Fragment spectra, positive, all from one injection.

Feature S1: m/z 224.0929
107.0487 : 1.00 [C7H7O+]; 135.0450 : 0.21 [C8H7O2+]; 79.0488 : 0.21; 224.0904 : 0.17 [C11H14NO4+ (precursor)]; 106.0676 : 0.14; 132.0460 : 0.14 [C8H6NO+]; 81.0323 : 0.14 [C5H5O+]; 201.0193 : 0.13; 134.0589 : 0.11 [C8H8NO+]; 160.0434 : 0.11
Assignment: Best ion formula, uncertain: C11H14NO4+. Estimated probability 0.54. Observed at 3.7 min.

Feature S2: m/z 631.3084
241.0342 : 1.00; 595.2855 : 0.45 [C30H47N2O6S2+]; 474.2682 : 0.28; 492.2793 : 0.25; 151.9851 : 0.25; 337.2549 : 0.23; 596.2823 : 0.22; 242.0357 : 0.16; 510.2870 : 0.16 [C27H44NO6S+]; 613.3005 : 0.15 [C30H49N2O7S2+]
Assignment: Best ion formula, uncertain: C30H51N2O8S2+. A better scan would help confirm this. Estimated probability 0.65. Observed at 3.7 min.
Possible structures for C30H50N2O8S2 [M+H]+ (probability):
CC(CCC(=O)NC(CSSCC(N)C(=O)O)C(=O)O)C1CCC2C3C(O)CC4CC(O)CCC4(C)C3CC(O)C12C (in silico): 0.14
other: 0.86

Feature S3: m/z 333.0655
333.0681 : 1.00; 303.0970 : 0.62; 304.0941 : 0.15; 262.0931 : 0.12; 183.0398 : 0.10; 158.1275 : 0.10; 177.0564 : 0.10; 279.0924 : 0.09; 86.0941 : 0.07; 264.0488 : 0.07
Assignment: Best ion formula, uncertain: C12H14N4NaO4S+. Another ion of the same compound would help confirm this. Observed at 3.8 min.

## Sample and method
Mass spectrometer: maXis
Sample metadata: run type: standard; material: synthetic conjugated bile acid mixture (bile acids CA, CDCA, DCA, HDCA, UDCA, muricholic acids with amino acids); method: maXis Q-ToF LC-MS/MS
Dataset: Synthetic Conjugated Bile Acid Mixtures qtof
Keywords: bile acids, synthesis, standards
Repository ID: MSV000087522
